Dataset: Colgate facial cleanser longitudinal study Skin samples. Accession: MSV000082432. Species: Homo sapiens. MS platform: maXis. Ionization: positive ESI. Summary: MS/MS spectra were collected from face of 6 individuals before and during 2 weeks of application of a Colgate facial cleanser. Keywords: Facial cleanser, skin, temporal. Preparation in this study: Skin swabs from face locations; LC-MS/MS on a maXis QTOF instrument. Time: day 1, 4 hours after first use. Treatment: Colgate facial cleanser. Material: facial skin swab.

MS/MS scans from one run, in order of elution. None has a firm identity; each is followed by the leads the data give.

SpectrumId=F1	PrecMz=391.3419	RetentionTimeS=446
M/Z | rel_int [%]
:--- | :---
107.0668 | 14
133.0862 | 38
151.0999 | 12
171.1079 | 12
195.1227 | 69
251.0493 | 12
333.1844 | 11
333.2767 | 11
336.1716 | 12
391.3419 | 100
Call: C22H47O5+; most likely C22H46O5 as [M+H]+. No structure assigned.

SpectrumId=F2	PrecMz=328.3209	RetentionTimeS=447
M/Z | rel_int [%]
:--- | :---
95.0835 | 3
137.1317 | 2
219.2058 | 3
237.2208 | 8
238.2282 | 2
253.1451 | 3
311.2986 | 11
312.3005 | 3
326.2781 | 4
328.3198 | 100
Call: The ion is C20H42NO2+.

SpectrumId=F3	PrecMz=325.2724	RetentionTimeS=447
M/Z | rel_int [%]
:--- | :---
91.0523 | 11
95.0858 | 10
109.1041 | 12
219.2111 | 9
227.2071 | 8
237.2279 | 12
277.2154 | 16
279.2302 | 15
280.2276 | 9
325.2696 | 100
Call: Losses from the precursor: C2H6O to 279.2302. By mass alone: 95.0858 C7H11+.

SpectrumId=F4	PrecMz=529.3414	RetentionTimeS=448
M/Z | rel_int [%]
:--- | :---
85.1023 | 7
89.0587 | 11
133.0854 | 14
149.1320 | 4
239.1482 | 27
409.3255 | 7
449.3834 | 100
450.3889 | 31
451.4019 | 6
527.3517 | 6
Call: C25H53O9S+; most likely C25H52O9S as [M+H]+. No structure assigned. Likely class: Organic sulfuric acids and derivatives. Confidence 0.87.
Ranked candidates for C25H52O9S [M+H]+: 46% CCCCCCCCCCCCCCCOCCOCCOCCOCCOCCOS(=O)(=O)O | 54% not listed
Assigned peaks: 85.1023 C6H13+ | 89.0587 C4H9O2+ | 133.0854 C6H13O3+ | 149.1320 C11H17+ | 239.1482 C10H23O6+ | 449.3834 C25H53O6+ loss of SO3

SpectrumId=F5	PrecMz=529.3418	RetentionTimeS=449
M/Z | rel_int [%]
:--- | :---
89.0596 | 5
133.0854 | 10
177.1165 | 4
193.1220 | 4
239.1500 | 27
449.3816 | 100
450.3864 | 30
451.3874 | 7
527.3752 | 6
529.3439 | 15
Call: C25H53O9S+; most likely C25H52O9S as [M+H]+. No structure assigned. Confidence 0.88.
Ranked candidates for C25H52O9S [M+H]+: 46% CCCCCCCCCCCCCCCOCCOCCOCCOCCOCCOS(=O)(=O)O | 54% not listed
Assigned peaks: 89.0596 C4H9O2+ | 133.0854 C6H13O3+ | 239.1500 C10H23O6+ | 449.3816 C25H53O6+ loss of SO3 | 529.3439 precursor

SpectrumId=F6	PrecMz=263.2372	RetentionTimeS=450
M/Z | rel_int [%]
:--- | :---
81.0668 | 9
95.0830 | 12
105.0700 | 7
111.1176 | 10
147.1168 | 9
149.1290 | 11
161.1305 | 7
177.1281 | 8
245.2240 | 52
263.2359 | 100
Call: C18H31O+; most likely C18H30O as [M+H]+. No structure assigned. Confidence 0.79.
Assigned peaks: 105.0700 C8H9+ | 111.1176 C8H15+ | 147.1168 C11H15+ | 177.1281 C12H17O+ loss of C6H14 | 245.2240 C18H29+ loss of H2O | 263.2359 precursor

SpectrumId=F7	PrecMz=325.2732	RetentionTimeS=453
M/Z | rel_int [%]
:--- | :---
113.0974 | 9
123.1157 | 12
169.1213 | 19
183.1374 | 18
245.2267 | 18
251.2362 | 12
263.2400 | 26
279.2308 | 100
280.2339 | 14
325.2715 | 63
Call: Best ion formula, uncertain: C20H37O3+. Confidence 0.82.
Assigned peaks: 123.1157 C9H15+ | 169.1213 C10H17O2+ | 183.1374 C11H19O2+ | 245.2267 C18H29+ loss of C2H8O3 | 251.2362 C17H31O+ loss of C3H6O2 | 279.2308 C18H31O2+ loss of C2H6O | 325.2715 precursor

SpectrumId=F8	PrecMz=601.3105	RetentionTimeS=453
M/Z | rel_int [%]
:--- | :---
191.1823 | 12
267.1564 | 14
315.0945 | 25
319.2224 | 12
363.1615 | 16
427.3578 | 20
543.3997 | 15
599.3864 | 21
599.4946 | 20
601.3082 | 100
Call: The ion is C28H51NaO10P+. This scan alone may not settle the call.

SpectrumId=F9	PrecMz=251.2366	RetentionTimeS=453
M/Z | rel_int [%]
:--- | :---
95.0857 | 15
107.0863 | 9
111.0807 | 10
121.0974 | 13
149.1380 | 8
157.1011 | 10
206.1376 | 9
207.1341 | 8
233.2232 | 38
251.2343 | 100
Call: C17H31O+; most likely C17H30O as [M+H]+. No structure assigned.

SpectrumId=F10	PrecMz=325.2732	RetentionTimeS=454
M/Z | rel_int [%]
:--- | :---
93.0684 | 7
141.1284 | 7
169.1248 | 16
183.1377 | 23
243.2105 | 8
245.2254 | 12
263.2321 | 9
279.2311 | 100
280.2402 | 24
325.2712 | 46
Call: Best ion formula, uncertain: C20H37O3+. Confidence 0.81.
Assigned peaks: 93.0684 C7H9+ | 141.1284 C9H17O+ | 183.1377 C11H19O2+ | 243.2105 C18H27+ loss of C2H10O3 | 245.2254 C18H29+ loss of C2H8O3 | 279.2311 C18H31O2+ loss of C2H6O | 325.2712 precursor

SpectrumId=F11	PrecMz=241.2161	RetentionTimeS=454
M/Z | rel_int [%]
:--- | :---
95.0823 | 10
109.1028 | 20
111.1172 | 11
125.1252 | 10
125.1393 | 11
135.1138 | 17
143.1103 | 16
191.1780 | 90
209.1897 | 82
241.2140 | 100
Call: Probably FA 14:1 methyl ester, C15H28O2, as [M+H]+. This scan alone may not settle the call. Confidence 0.74.
Assigned peaks: 111.1172 C8H15+ | 191.1780 C14H23+ loss of CH6O2 | 209.1897 C14H25O+ loss of CH4O | 241.2140 precursor

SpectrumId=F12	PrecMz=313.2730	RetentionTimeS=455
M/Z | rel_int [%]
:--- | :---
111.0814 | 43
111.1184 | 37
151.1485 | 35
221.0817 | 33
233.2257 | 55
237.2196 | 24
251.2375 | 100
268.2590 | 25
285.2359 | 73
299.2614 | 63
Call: By mass alone: 151.1485 C11H19+, 111.0814 C7H11O+.

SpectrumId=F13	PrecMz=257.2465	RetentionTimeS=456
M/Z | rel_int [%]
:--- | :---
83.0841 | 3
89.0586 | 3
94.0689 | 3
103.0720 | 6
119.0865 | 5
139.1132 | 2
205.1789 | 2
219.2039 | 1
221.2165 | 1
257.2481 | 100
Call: The ion is C16H33O2+.

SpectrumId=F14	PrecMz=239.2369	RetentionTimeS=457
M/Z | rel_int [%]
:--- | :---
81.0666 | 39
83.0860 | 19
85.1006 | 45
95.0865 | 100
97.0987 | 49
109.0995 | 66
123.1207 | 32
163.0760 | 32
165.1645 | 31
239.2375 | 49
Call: The ion is C16H31O+. This scan alone may not settle the call. Much of the strong signal is not assigned to this ion.

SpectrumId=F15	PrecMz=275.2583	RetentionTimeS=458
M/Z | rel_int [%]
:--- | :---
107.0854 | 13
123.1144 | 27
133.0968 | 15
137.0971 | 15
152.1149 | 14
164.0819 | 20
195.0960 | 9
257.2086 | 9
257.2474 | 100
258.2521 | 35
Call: Best ion formula, uncertain: C16H35O3+. This scan alone may not settle the call.

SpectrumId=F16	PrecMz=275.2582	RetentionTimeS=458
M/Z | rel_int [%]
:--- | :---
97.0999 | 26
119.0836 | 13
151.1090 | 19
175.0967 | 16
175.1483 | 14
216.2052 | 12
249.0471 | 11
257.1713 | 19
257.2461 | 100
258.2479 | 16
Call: Best ion formula, uncertain: C16H35O3+. This scan alone may not settle the call. Confidence 0.75.
Assigned peaks: 97.0999 C7H13+ | 257.2461 C16H33O2+ loss of H2O

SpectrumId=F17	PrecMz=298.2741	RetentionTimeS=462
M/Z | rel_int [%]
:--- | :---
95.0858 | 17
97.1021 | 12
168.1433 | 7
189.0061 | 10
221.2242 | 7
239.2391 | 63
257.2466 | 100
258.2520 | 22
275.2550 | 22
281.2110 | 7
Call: The ion is C18H36NO2+. This scan alone may not settle the call. Confidence 0.93.
Assigned peaks: 95.0858 C7H11+ | 97.1021 C7H13+ | 221.2242 C16H29+ loss of C2H7NO2 | 257.2466 C16H33O2+ loss of C2H3N

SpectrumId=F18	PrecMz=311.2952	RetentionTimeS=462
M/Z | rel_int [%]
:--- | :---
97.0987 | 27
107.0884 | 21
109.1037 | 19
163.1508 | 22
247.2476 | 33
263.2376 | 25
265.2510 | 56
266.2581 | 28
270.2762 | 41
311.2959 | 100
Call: C20H39O2+; most likely C20H38O2 as [M+H]+. No structure assigned. Much of the strong signal is not assigned to this ion.

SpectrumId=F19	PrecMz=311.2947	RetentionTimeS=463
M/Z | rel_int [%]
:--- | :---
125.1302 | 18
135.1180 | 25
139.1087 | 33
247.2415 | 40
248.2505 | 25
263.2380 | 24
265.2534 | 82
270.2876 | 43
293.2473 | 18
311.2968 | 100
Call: A weak lead: FA 18:1 ethyl ester, C20H38O2, [M+H]+.

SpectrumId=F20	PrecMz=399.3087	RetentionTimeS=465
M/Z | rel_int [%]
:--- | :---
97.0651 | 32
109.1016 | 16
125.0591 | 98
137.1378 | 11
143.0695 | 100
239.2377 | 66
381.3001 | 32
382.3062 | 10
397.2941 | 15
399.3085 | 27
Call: C23H43O5+; most likely C23H42O5 as [M+H]+. No structure assigned. Confidence 0.82.
Assigned peaks: 97.0651 C6H9O+ | 109.1016 C8H13+ | 125.0591 C7H9O2+ | 143.0695 C7H11O3+ | 239.2377 C16H31O+ | 381.3001 C23H41O4+ loss of H2O | 399.3085 precursor

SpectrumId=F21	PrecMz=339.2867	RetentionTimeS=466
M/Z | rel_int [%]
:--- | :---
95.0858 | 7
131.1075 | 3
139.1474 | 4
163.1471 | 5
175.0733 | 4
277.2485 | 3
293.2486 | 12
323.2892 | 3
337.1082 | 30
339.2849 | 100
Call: By mass alone: 139.1474 C10H19+, 131.1075 C7H15O2+, 95.0858 C7H11+.

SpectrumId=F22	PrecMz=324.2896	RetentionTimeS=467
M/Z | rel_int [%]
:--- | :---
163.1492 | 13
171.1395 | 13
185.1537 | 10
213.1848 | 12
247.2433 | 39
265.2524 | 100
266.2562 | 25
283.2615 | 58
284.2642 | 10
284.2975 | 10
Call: Best ion formula, uncertain: C20H38NO2+. Confidence 0.64.
Assigned peaks: 163.1492 C12H19+ | 185.1537 C11H21O2+ | 213.1848 C13H25O2+ | 247.2433 C18H31+ loss of C2H7NO2 | 265.2524 C18H33O+ loss of C2H5NO | 283.2615 C18H35O2+ loss of C2H3N

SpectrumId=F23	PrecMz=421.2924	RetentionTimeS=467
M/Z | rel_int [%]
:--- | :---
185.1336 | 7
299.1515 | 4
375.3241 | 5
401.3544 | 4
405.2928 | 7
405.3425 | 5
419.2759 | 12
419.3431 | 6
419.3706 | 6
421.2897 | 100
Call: The ion is C23H42NaO5+. This ion alone may not settle the call.

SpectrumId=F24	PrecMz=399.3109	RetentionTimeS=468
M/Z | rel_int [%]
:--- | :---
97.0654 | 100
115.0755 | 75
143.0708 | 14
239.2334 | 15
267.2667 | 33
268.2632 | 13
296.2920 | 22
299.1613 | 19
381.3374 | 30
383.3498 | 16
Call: Best ion formula, uncertain: C23H43O5+. Confidence 0.61.
Assigned peaks: 97.0654 C6H9O+ | 115.0755 C6H11O2+ | 143.0708 C7H11O3+ | 267.2667 C18H35O+

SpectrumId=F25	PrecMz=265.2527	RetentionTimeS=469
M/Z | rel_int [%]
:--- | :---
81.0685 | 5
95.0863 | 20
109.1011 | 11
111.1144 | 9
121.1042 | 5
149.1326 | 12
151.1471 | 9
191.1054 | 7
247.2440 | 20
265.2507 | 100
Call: The ion is C18H33O+.

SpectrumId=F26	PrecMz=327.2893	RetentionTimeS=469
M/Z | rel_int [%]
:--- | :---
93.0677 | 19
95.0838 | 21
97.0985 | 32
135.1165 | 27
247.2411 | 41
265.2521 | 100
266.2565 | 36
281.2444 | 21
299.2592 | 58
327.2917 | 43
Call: A weak lead: FA 18:1 ester of ethylene glycol, C20H38O3, [M+H]+. Confidence 0.58.
Assigned peaks: 135.1165 C10H15+ | 247.2411 C18H31+ loss of C2H8O3 | 265.2521 C18H33O+ loss of C2H6O2 | 299.2592 C18H35O3+ loss of C2H4 | 327.2917 precursor

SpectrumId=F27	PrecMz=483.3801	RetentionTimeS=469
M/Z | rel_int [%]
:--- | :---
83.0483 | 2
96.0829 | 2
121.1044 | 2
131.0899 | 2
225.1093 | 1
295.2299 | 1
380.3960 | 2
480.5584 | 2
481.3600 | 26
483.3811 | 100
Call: Best ion formula, uncertain: C30H52NaO3+. This scan alone may not settle the call.

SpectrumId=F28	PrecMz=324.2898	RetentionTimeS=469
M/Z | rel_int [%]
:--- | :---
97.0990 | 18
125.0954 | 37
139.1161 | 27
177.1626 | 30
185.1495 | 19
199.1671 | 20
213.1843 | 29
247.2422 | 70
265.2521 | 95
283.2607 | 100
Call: Best ion formula, uncertain: C20H38NO2+. Confidence 0.64.
Assigned peaks: 125.0954 C8H13O+ | 177.1626 C13H21+ | 213.1843 C13H25O2+ | 247.2422 C18H31+ loss of C2H7NO2 | 265.2521 C18H33O+ loss of C2H5NO | 283.2607 C18H35O2+ loss of C2H3N

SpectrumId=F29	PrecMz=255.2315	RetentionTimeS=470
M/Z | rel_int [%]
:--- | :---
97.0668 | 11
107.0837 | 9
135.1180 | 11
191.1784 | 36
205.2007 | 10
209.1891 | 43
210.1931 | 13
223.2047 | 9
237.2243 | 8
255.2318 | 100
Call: The ion is C16H31O2+. This scan alone may not settle the call. Confidence 0.96.
Assigned peaks: 191.1784 C14H23+ loss of C2H8O2 | 209.1891 C14H25O+ loss of C2H6O | 223.2047 C15H27O+ loss of CH4O | 255.2318 precursor

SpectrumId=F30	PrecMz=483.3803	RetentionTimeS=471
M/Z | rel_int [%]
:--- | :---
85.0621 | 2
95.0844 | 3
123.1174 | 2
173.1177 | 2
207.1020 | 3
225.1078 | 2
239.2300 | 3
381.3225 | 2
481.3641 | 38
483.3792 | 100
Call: Best ion formula, uncertain: C30H52NaO3+. This scan alone may not settle the call.

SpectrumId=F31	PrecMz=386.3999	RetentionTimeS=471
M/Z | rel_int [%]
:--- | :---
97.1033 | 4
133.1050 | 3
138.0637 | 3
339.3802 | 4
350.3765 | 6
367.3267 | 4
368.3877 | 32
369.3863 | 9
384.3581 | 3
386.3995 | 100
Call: Best ion formula, uncertain: C24H52NO2+. Confidence 0.66.
Assigned peaks: 350.3765 C24H48N+ loss of 2 H2O | 368.3877 C24H50NO+ loss of H2O | 386.3995 precursor

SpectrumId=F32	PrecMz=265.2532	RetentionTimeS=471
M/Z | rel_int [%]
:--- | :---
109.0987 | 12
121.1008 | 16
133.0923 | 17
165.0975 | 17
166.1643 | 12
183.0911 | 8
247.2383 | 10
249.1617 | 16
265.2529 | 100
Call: The ion is C18H33O+. This scan alone may not settle the call.

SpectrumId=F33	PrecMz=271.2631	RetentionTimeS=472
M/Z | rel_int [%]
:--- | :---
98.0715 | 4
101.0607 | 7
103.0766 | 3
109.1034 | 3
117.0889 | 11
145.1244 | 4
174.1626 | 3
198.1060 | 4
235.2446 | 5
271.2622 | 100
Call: Best ion formula, uncertain: C17H35O2+.

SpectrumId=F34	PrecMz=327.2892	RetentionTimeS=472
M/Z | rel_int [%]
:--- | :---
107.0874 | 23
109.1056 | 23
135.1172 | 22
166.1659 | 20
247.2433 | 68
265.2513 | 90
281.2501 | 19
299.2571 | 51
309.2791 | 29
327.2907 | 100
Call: The ion is C20H39O3+.
